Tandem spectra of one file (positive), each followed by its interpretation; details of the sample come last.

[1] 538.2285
67.055:14[C5H7+] 91.058:12 93.071:16[C7H9+] 103.055:16[C8H7+] 105.070:16[C8H9+] 119.086:15[C9H11+] 121.065:19[C8H9O+] 123.044:36[C7H7O2+] 149.059:43[C9H9O2+] 161.060:14[C10H9O2+] 167.056:24[C5H11O6+] 177.055:21[C10H9O3+] 181.086:26[C10H13O3+] 191.069:30 209.081:100[C11H13O4+] 251.091:65[C13H15O5+] 299.062:27 301.061:25
ID: Best ion formula, uncertain: C26H36NO11+. Collision energy 27.5.

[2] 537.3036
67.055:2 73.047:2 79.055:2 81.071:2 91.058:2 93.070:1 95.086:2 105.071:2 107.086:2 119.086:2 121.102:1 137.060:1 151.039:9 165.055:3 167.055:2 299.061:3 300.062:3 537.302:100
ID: By mass alone: 121.102 C9H13+, 119.086 C9H11+, 107.086 C8H11+, 95.086 C7H11+, 93.070 C7H9+. Collision energy 27.5.

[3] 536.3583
91.059:53 93.070:44[C7H9+] 95.086:43[C7H11+] 105.070:68[C8H9+] 107.086:61[C8H11+] 119.086:71[C9H11+] 133.101:41[C10H13+] 145.101:50[C11H13+] 167.056:56[C5H11O6+] 173.133:40[C13H17+] 185.132:67[C14H17+] 203.143:49[C14H19O+] 299.061:100 327.086:58 437.306:49[C29H41O3+ (CH9NO4 lost)] 455.315:52[C29H43O4+ (CH7NO3 lost)] 473.326:58[C29H45O5+ (CH5NO2 lost)] 501.323:64[C30H45O6+ (H2O + NH3 lost)]
ID: Ion C30H50NO7+, likely [M+NH4]+ of C30H46O7; structure open. Collision energy 27.5.

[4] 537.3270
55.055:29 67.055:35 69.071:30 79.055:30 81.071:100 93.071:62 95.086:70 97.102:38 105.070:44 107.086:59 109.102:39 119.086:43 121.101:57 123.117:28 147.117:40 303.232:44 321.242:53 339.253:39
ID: By mass alone: 147.117 C11H15+, 123.117 C9H15+, 121.101 C9H13+, 119.086 C9H11+, 109.102 C8H13+, 107.086 C8H11+, 105.070 C8H9+, 97.102 C7H13+, 95.086 C7H11+, 93.071 C7H9+. Collision energy 27.5.

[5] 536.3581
73.048:38 81.070:27[C6H9+] 91.058:52 95.086:29[C7H11+] 105.070:27[C8H9+] 107.086:37[C8H11+] 121.101:26[C9H13+] 145.101:31[C11H13+] 167.056:55[C5H11O6+] 185.132:47[C14H17+] 187.148:27[C14H19+] 299.062:100 344.975:25 391.298:26 409.310:48[C28H41O2+ (C2H9NO5 lost)] 437.305:27[C29H41O3+ (CH9NO4 lost)] 455.316:43[C29H43O4+ (CH7NO3 lost)] 473.327:57[C29H45O5+ (CH5NO2 lost)]
ID: Ion C30H50NO7+, likely [M+NH4]+ of C30H46O7; structure open. Collision energy 27.5.

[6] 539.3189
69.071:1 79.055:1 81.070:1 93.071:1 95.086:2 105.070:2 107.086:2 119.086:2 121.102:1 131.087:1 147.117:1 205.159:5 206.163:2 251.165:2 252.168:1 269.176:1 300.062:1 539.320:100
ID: By mass alone: 147.117 C11H15+, 119.086 C9H11+, 107.086 C8H11+, 105.070 C8H9+, 95.086 C7H11+, 93.071 C7H9+, 81.070 C6H9+. Collision energy 27.5.

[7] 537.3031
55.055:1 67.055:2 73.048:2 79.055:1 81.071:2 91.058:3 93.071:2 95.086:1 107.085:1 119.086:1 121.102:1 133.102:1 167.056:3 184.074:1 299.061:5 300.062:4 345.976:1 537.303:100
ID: By mass alone: 133.102 C10H13+, 121.102 C9H13+, 119.086 C9H11+, 107.085 C8H11+, 95.086 C7H11+, 93.071 C7H9+, 79.055 C6H7+. Collision energy 27.5.

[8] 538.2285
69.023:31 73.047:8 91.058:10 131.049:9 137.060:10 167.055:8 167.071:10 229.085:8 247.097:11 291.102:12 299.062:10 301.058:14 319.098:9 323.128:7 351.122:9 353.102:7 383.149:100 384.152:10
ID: Ion C26H36NO11+, likely [M+NH4]+ of C26H32O11; structure open. Much of the strong signal is not assigned to this ion. Collision energy 27.5.

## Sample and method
Species named by the depositors: Callistemon rigidus
Acquired on: Q Exactive
Dataset: Reference metabolome of Callistemon rigidus, several tissues, redundant spectra removed
